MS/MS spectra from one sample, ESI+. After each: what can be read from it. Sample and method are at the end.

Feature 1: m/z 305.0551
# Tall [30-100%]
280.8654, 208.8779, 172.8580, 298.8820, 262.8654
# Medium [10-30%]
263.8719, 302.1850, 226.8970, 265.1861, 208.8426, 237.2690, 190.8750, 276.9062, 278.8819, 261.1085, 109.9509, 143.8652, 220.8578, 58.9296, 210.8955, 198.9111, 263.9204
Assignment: Likely inorganic or metal-containing ion. Retention time: 20.4 min.

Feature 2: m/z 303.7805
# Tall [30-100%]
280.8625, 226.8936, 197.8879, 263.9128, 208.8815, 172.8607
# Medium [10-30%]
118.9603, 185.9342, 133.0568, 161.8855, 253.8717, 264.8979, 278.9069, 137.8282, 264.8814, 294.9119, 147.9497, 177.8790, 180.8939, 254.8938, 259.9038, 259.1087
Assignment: Likely inorganic or metal-containing ion. Retention time: 20.4 min.

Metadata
Mass spectrometer: maXis
Run type: blank
Study: Lichen isolates
